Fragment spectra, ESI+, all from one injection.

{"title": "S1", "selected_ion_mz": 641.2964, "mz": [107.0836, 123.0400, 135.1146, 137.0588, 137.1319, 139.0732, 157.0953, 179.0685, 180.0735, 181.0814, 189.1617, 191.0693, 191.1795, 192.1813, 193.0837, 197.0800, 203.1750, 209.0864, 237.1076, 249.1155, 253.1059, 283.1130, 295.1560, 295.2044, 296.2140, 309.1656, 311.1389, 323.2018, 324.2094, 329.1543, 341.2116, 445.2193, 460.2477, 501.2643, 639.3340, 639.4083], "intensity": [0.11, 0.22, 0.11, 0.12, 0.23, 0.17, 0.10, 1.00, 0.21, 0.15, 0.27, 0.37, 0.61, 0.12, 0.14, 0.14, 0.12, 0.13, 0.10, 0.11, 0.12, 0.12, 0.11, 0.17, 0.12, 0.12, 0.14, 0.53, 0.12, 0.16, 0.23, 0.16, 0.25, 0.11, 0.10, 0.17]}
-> Fragments with one fitting formula: 137.1319 C10H17+. tR 5.4 min.

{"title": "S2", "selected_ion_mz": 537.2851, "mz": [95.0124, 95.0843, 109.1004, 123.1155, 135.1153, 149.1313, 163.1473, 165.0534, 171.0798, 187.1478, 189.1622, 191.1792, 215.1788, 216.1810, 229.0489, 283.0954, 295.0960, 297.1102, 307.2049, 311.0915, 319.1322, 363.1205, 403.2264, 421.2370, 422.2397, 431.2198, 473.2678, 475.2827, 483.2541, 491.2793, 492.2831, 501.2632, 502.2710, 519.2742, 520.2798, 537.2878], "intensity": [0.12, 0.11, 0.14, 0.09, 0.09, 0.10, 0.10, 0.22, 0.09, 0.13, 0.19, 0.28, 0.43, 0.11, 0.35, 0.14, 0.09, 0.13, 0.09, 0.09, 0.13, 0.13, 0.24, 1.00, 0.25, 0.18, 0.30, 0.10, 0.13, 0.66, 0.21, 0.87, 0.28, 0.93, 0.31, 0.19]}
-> Tentative formulas, best first: C33H37N4O3+ 0.41. Precursor loses CH2O2 + H2O to 473.2678. Fragments with one fitting formula: 109.1004 C8H13+, 95.0843 C7H11+, 95.0124 C5H3O2+. tR 5.4 min.

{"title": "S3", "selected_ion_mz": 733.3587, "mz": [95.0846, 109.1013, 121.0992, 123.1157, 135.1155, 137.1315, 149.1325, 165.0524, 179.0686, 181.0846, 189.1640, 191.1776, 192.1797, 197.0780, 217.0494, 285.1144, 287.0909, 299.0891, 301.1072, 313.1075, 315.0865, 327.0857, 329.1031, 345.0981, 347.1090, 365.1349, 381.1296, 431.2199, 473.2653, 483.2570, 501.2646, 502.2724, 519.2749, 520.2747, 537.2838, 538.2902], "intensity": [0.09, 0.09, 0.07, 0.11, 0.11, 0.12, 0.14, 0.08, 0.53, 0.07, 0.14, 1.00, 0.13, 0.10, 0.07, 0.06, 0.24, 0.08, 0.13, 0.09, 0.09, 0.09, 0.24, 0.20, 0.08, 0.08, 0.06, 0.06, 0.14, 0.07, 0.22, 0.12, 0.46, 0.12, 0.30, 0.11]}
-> Fragments with one fitting formula: 137.1315 C10H17+, 135.1155 C10H15+, 123.1157 C9H15+. tR 5.4 min.

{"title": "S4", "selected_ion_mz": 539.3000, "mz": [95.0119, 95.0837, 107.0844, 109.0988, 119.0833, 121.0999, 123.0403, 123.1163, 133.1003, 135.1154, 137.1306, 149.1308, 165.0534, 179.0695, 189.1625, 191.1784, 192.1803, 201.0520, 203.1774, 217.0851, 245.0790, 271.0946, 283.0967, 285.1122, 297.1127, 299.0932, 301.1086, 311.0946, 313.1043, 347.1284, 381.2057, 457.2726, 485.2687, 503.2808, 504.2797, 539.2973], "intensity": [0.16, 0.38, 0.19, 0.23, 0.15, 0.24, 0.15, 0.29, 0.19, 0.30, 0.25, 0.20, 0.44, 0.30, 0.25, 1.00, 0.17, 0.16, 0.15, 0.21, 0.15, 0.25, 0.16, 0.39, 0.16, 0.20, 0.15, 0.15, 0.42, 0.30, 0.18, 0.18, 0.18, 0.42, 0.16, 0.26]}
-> Peaks explained: 313.1043 C18H17O5+, 191.1784 C14H23+, 165.0534 C9H9O3+. Ion formula probably C32H43O7+. tR 5.5 min.

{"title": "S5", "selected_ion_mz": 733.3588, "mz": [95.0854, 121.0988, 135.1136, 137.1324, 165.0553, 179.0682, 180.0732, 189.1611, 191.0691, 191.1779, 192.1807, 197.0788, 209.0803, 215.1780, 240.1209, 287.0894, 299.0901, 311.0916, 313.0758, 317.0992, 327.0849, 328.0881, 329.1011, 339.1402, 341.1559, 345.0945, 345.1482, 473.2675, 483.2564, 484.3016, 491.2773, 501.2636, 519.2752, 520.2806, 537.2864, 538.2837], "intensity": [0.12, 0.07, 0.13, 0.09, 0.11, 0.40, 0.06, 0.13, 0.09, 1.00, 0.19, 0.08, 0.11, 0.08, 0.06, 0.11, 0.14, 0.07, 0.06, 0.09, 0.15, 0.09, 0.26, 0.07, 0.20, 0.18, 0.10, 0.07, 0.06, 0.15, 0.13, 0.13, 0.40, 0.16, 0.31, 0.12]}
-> Fragments with one fitting formula: 95.0854 C7H11+. tR 5.5 min.

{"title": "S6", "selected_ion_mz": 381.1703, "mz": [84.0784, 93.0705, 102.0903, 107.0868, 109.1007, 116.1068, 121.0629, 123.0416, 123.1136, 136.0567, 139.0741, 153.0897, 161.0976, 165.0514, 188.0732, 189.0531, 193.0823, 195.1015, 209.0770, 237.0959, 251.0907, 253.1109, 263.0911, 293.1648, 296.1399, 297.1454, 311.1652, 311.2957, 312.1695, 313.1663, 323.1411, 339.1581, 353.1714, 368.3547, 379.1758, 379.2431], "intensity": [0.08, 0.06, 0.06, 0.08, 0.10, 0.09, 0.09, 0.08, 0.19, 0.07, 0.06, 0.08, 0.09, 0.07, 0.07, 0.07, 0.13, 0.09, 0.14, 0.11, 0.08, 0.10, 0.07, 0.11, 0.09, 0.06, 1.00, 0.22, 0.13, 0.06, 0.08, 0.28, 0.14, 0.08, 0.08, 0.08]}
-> Ion formula probably C23H25O5+. This scan alone may not settle the call. tR 5.5 min.

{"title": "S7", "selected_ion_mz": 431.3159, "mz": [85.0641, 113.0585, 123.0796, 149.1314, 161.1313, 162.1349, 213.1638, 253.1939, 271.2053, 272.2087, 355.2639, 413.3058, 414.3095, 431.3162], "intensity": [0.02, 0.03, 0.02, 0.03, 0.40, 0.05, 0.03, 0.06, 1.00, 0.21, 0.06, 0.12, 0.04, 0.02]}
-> Ion formula probably C27H43O4+. This scan alone may not settle the call. tR 5.5 min.

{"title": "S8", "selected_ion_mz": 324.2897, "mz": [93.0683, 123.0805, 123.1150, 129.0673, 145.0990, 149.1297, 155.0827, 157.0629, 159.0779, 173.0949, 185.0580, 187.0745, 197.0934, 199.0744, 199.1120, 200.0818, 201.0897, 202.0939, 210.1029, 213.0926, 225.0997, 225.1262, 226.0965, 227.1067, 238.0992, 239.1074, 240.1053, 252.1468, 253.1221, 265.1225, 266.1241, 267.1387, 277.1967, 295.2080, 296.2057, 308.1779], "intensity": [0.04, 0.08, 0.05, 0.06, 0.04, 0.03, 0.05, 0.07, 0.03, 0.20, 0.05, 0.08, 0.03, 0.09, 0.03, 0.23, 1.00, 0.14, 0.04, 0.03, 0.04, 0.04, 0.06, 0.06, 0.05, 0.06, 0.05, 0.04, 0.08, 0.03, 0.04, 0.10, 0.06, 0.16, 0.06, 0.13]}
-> Ion formula probably C20H38NO2+. Some main peaks are unassigned, so the spectrum may be mixed. tR 5.5 min.

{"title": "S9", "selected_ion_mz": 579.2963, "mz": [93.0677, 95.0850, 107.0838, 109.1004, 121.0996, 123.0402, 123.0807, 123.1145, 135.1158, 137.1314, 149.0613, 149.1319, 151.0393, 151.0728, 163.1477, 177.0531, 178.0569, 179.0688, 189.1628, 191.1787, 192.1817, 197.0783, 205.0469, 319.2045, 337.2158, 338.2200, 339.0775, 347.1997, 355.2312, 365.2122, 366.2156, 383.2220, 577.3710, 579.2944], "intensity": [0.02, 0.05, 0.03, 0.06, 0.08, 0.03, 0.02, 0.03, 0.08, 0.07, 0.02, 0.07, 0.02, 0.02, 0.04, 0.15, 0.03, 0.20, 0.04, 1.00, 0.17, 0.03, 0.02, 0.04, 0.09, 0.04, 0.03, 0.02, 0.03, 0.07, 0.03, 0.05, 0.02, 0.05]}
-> Tentative formulas, best first: C31H47O8S+ 0.59. The first would be C31H46O8S as [M+H]+. Under C31H47O8S+: assigned ions: 337.2158 C20H33O2S+, 191.1787 C14H23+, 179.0688 C10H11O3+, 177.0531 C10H9O3+, 135.1158 C10H15+, 121.0996 C9H13+. tR 5.5 min.

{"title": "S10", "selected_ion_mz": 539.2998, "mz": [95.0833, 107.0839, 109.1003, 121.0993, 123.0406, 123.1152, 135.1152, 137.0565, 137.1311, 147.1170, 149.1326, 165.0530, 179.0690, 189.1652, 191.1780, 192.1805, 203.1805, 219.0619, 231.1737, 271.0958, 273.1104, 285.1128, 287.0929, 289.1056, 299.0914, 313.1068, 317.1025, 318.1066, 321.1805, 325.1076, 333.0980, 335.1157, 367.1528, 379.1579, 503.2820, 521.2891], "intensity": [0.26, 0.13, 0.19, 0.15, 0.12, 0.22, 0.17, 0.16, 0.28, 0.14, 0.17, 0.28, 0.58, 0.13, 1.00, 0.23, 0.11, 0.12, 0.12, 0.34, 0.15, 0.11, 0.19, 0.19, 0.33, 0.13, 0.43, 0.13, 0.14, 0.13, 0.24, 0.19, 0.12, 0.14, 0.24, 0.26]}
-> Ion formula probably C32H43O7+. This scan alone may not settle the call. tR 5.6 min.

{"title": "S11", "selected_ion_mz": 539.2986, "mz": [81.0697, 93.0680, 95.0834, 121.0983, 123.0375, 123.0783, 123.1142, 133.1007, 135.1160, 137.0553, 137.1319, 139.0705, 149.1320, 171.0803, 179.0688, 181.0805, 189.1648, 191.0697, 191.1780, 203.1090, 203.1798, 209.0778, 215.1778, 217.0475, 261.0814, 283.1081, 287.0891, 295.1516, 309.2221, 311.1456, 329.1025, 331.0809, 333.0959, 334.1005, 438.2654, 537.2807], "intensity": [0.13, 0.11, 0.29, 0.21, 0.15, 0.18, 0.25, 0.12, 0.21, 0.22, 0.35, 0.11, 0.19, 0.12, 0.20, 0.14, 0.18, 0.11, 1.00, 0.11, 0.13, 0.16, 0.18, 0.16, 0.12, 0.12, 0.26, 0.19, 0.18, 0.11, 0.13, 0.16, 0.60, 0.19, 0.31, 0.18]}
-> Fragment formulas: 333.0959 C17H17O7+, 191.1780 C14H23+, 137.1319 C10H17+. Ion formula probably C32H43O7+. tR 5.6 min.

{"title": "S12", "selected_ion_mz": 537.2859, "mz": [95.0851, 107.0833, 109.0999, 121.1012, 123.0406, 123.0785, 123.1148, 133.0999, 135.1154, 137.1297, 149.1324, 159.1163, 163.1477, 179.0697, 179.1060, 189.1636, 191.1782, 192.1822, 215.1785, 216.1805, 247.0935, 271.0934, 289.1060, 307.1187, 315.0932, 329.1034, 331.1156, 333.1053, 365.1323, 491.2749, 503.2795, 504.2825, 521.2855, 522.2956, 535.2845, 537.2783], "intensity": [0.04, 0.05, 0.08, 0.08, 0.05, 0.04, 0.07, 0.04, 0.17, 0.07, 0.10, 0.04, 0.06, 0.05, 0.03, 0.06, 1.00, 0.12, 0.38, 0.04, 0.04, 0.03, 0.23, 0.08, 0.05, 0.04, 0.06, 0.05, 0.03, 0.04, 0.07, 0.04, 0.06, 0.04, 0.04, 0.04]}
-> Fragments with one fitting formula: 163.1477 C12H19+, 135.1154 C10H15+, 109.0999 C8H13+. tR 5.6 min.

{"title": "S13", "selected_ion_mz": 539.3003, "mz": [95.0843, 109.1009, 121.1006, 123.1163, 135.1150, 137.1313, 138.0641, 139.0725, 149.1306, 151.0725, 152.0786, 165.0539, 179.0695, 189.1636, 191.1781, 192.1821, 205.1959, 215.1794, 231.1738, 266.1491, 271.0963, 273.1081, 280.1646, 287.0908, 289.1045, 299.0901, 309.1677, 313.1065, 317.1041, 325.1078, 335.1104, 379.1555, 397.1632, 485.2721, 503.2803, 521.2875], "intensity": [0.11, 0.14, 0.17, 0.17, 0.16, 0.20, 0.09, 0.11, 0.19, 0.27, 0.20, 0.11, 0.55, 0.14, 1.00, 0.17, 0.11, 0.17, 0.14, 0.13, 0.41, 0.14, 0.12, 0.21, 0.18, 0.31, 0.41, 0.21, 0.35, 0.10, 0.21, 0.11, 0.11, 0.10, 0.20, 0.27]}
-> Ion formula probably C32H43O7+. This scan alone may not settle the call. tR 5.6 min.

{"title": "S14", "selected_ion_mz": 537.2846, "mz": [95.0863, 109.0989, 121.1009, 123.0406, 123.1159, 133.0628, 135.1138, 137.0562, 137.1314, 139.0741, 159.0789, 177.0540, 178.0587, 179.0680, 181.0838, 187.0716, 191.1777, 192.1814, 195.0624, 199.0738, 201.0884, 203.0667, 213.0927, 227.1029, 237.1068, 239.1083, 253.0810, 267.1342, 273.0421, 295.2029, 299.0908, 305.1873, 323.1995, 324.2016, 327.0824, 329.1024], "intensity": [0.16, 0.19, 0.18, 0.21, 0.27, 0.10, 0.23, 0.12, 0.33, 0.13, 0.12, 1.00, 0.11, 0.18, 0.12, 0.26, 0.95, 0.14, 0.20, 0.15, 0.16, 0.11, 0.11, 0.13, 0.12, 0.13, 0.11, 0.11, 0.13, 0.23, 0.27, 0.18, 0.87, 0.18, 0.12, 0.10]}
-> Fragments with one fitting formula: 137.1314 C10H17+, 123.1159 C9H15+, 121.1009 C9H13+. tR 5.7 min.

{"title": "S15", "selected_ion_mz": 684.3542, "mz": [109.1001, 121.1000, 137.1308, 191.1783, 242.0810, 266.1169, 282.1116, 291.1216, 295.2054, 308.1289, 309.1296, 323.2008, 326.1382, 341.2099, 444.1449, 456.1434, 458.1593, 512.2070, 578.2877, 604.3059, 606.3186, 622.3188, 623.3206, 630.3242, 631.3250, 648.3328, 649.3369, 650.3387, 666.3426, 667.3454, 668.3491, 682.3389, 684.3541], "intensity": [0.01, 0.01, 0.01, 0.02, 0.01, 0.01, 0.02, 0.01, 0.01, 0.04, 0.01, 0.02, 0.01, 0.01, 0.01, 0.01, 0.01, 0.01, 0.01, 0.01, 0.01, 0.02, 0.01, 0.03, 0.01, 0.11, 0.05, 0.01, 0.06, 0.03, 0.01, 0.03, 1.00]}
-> Tentative formulas, best first: C38H54NO8S+ 0.12. Fragments with one fitting formula: 137.1308 C10H17+, 121.1000 C9H13+, 109.1001 C8H13+. tR 5.8 min.

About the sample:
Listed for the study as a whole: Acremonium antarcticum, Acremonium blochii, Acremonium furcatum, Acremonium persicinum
Mass spectrometer: impact HD
Preparation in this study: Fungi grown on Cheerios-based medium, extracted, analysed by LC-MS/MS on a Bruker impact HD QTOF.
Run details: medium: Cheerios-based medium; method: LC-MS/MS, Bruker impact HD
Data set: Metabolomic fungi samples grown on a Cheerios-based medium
